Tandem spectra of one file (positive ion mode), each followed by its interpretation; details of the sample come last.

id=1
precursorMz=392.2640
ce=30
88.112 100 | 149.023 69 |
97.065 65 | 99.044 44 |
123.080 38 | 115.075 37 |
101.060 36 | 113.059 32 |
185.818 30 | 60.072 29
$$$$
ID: Fragments: 149.023 C8H5O3+, 97.065 C6H9O+, 88.112 C5H14N+. Ion formula probably C19H38NO7+. The spectrum may be mixed. RT 2.5 min.

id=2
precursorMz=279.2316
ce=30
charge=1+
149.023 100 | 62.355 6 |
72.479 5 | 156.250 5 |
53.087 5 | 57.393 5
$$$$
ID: Composition C18H31O2+; not identified further. A better scan would help confirm this. Some main peaks are unassigned, so the spectrum may be mixed. The spectrum may be mixed. RT 2.5 min.

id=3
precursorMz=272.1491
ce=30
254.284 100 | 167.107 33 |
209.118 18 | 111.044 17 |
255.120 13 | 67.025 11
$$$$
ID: Ion formula probably C13H22NO5+. A better scan would help confirm this. The spectrum may be mixed. RT 2.5 min.

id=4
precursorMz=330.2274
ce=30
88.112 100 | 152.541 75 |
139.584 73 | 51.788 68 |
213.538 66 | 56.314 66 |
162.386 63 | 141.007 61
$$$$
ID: Composition C17H32NO5+; not identified further. A better scan would help confirm this. Some main peaks are unassigned, so the spectrum may be mixed. The spectrum may be mixed. RT 2.5 min.

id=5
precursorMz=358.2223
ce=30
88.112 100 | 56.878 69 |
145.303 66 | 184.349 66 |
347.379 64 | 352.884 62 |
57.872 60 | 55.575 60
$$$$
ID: Ion formula probably C18H32NO6+. This ion alone may not settle the call. Some main peaks are unassigned, so the spectrum may be mixed. The spectrum may be mixed. RT 2.5 min.

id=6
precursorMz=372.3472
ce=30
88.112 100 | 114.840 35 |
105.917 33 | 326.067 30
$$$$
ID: Ion formula probably C22H46NO3+. The spectrum may be mixed. RT 2.5 min.

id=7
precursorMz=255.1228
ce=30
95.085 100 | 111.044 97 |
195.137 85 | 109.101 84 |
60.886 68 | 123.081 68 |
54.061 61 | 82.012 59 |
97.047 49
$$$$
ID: Ion formula probably C13H19O5+. A better scan would help confirm this. The spectrum may be mixed. RT 2.5 min.

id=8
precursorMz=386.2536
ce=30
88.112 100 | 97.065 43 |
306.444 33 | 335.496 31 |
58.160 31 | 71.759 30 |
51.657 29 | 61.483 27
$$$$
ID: Ion formula probably C20H36NO6+. A better scan would help confirm this. Some main peaks are unassigned, so the spectrum may be mixed. The spectrum may be mixed. RT 2.5 min.

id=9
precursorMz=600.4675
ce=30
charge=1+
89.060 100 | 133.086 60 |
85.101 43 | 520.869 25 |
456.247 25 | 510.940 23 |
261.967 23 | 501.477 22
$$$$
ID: Fragments: 133.086 C6H13O3+, 89.060 C4H9O2+, 85.101 C6H13+. Tentatively Polidocanol, CCCCCCCCCCCCOCCOCCOCCOCCOCCOCCOCCOCCOCCO or a related isomer (C30H62O10, [M+NH4]+). Class: Organooxygen compounds. RT 2.5 min.
Possible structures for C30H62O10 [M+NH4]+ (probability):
  Polidocanol, CCCCCCCCCCCCOCCOCCOCCOCCOCCOCCOCCOCCOCCO, p=0.56
  CCCCCCOCCOCCOCCOCCOCCOCCOCCOCCOCCOCCCCCC, p=0.13
  something else, p=0.31

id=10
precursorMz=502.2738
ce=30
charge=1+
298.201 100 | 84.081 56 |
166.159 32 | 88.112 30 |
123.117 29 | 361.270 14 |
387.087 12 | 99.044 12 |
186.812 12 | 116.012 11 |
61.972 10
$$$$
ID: Small ions: 166.159 C11H20N+, 123.117 C9H15+, 99.044 C5H7O2+, 88.112 C5H14N+, 84.081 C5H10N+. The spectrum may be mixed. RT 2.5 min.

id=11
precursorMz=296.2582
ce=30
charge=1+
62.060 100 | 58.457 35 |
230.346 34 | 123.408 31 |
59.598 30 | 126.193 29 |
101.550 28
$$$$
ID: Composition C18H34NO2+; not identified further. A better scan would help confirm this. Some main peaks are unassigned, so the spectrum may be mixed. RT 2.6 min.

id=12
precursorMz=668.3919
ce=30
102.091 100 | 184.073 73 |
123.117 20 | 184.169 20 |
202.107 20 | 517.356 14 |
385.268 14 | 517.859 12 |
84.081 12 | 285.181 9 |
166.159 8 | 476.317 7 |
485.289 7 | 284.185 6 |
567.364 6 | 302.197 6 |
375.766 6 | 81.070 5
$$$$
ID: Small ions: 166.159 C11H20N+, 123.117 C9H15+, 102.091 C5H12NO+, 84.081 C5H10N+. The spectrum may be mixed. RT 2.6 min.

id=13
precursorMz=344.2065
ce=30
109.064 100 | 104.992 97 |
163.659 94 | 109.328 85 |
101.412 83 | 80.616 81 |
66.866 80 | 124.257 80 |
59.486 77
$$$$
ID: Ion formula probably C17H30NO6+. This ion alone may not settle the call. Some main peaks are unassigned, so the spectrum may be mixed. The spectrum may be mixed. RT 2.6 min.

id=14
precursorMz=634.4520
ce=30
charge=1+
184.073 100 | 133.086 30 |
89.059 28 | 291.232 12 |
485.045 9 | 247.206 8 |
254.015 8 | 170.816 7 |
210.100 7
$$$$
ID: Small ions: 133.086 C6H13O3+, 89.059 C4H9O2+. RT 2.6 min.

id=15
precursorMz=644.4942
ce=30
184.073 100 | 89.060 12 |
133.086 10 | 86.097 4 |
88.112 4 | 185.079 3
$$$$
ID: Small ions: 133.086 C6H13O3+, 89.060 C4H9O2+. RT 2.6 min.

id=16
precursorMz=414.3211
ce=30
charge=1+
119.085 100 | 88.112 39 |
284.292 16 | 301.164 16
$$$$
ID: Assigned ions: 119.085 C9H11+, 88.112 C5H14N+. Ion formula probably C23H44NO5+. The spectrum may be mixed. RT 2.6 min.

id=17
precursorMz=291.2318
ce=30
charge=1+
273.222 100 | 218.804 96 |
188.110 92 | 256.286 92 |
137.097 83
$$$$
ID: Composition C19H31O2+; not identified further. Possibly formed in the source. Some main peaks are unassigned, so the spectrum may be mixed. The spectrum may be mixed. RT 2.6 min.

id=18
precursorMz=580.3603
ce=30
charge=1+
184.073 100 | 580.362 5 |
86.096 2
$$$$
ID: C28H55NO9P+; most likely C28H54NO9P as [M+H]+. No structure assigned. Class: Glycerophospholipids. RT 2.6 min.

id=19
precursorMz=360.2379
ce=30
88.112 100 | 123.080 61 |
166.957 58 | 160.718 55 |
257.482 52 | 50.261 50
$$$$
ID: Ion formula probably C18H34NO6+. A better scan would help confirm this. Some main peaks are unassigned, so the spectrum may be mixed. The spectrum may be mixed. RT 2.6 min.

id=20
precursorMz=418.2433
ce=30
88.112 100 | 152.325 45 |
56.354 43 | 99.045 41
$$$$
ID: Ion formula probably C20H36NO8+. A better scan would help confirm this. The spectrum may be mixed. RT 2.6 min.

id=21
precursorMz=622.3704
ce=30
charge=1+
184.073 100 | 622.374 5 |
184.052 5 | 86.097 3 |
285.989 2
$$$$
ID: Tentatively the lipid PC 22:2;O2 (C30H56NO10P, [M+H]+). A better scan would help confirm this. RT 2.6 min.

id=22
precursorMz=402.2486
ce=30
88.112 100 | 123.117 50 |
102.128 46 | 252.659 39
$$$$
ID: Ion formula probably C20H36NO7+. A better scan would help confirm this. The spectrum may be mixed. RT 2.6 min.

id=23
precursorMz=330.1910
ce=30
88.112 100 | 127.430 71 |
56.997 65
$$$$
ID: Ion formula probably C16H28NO6+. A better scan would help confirm this. The spectrum may be mixed. RT 2.6 min.
Possible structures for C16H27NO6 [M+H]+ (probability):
  Gabapentin enacarbil, CC(OC(=O)NCC1(CC(=O)O)CCCCC1)OC(=O)C(C)C, p=0.21
  something else, p=0.79

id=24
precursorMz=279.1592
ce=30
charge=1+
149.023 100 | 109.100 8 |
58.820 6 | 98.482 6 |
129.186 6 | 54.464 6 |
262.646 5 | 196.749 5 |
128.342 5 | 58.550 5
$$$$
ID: Tentatively Dibutyl phthalate, CCCCOC(=O)c1ccccc1C(=O)OCCCC or a related isomer (C16H22O4, [M+H]+). Class: Benzene and substituted derivatives. A better scan would help confirm this. The spectrum may be mixed. RT 2.6 min.
Possible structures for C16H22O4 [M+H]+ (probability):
  Dibutyl phthalate, CCCCOC(=O)c1ccccc1C(=O)OCCCC, p=0.29
  Butyl isobutyl phthalate, CCCCOC(=O)c1ccccc1C(=O)OCC(C)C, p=0.06
  Octyl hydrogen phthalate, CCCCCCCCOC(=O)c1ccccc1C(=O)O, p=0.04
  something else, p=0.61

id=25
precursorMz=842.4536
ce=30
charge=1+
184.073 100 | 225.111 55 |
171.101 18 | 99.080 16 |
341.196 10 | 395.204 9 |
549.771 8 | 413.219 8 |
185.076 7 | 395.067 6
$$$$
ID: Small ions: 171.101 C9H15O3+, 99.080 C6H11O+. RT 2.6 min.

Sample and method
Species: Caenorhabditis elegans
Instrument: Thermo Orbitrap ID-X Tribrid
Study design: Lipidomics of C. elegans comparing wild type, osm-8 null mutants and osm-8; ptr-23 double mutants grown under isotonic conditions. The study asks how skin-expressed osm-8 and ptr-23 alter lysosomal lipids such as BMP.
Time: day 1 adult
Method: positive mode lipidomics, C18
Material: whole worms (day 1 adults)
Medium: NGM plates with OP50, 51 mM NaCl
Genotype: wild type
Project: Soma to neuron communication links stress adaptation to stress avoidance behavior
